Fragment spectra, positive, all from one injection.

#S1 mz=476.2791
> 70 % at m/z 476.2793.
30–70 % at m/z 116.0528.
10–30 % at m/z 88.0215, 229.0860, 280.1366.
Ion formula probably C30H38NO4+. This scan alone may not settle the call. Observed at 5.8 min.

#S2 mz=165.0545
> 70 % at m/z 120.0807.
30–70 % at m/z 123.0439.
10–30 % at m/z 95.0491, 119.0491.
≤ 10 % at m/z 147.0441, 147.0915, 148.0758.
Precursor loses C2H2O to 123.0439, CH2O2 to 119.0491. By mass alone: 123.0439 C7H7O2+, 95.0491 C6H7O+. Observed at 0.4 min.

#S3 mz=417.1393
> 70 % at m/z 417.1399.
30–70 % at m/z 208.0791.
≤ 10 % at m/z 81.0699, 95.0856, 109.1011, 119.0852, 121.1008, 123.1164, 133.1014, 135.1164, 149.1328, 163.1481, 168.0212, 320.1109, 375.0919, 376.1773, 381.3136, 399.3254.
By mass alone: 163.1481 C12H19+, 149.1328 C11H17+, 133.1014 C10H13+, 123.1164 C9H15+, 121.1008 C9H13+, 119.0852 C9H11+, 109.1011 C8H13+, 95.0856 C7H11+, 81.0699 C6H9+. Candidate ion formulas, none certain: C22H26ClN2O2S+ (85% of fragment height); C20H22FN4O3S+ (85% of fragment height). Observed at 6.2 min.

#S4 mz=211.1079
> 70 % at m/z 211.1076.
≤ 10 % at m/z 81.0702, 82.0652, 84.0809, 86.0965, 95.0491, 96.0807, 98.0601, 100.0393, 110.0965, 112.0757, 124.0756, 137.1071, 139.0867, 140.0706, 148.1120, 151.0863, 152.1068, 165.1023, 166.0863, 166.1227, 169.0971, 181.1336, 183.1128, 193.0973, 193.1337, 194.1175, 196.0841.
Ion formula probably C10H15N2O3+. Observed at 1.8 min.
Peak assignments: 211.1076 C10H15N2O3+ precursor; 196.0841 C9H12N2O3+•; 193.0973 C10H13N2O2+ (loss of H2O); 183.1128 C9H15N2O2+ (loss of CO); 169.0971 C8H13N2O2+ (loss of C2H2O); 166.0863 C9H12NO2+ (loss of CH3NO); 165.1023 C9H13N2O+ (loss of CH2O2); 152.1068 C9H14NO+ (loss of CHNO2); 151.0863 C8H11N2O+ (loss of C2H4O2); 140.0706 C7H10NO2+ (loss of C3H5NO); 139.0867 C7H11N2O+ (loss of C3H4O2); 137.1071 C8H13N2+ (loss of C2H2O3); 124.0756 C7H10NO+ (loss of C3H5NO2); 112.0757 C6H10NO+ (loss of C4H5NO2); 110.0965 C7H12N+; 100.0393 C4H6NO2+; 98.0601 C5H8NO+; 96.0807 C6H10N+; 95.0491 C6H7O+; 86.0965 C5H12N+; 84.0809 C5H10N+; 82.0652 C5H8N+; 81.0702 C6H9+

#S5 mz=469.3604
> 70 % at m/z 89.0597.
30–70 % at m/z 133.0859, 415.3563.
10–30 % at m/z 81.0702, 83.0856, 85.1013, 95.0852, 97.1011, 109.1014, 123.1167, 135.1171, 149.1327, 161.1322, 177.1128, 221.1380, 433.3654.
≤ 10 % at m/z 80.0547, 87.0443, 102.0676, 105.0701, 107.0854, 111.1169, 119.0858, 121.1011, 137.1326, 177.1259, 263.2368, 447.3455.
By mass alone: 161.1322 C12H17+, 149.1327 C11H17+, 137.1326 C10H17+, 135.1171 C10H15+, 133.0859 C6H13O3+, 123.1167 C9H15+, 121.1011 C9H13+, 119.0858 C9H11+, 111.1169 C8H15+, 109.1014 C8H13+, 107.0854 C8H11+, 105.0701 C8H9+, 97.1011 C7H13+, 95.0852 C7H11+, 89.0597 C4H9O2+, 87.0443 C4H7O2+, 85.1013 C6H13+, 83.0856 C6H11+, 81.0702 C6H9+. Observed at 6.8 min.

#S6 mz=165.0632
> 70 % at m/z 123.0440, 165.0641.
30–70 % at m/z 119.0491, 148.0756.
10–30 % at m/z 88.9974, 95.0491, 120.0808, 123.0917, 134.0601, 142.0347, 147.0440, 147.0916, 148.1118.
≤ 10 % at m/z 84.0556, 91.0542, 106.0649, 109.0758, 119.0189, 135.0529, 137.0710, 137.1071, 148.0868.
Composition C6H10N2NaO2+; not identified further. This ion alone may not settle the call. Observed at 0.3 min.

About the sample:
Species: Homo sapiens
Instrument: Q Exactive
Preparation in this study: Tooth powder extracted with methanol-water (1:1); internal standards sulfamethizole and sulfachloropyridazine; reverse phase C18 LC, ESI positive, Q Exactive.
Material: tooth powder
Method: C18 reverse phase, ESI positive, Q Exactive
Clinical group: no disease reported
Extract: methanol-water (1:1)
Study: phase2 1000 teeth
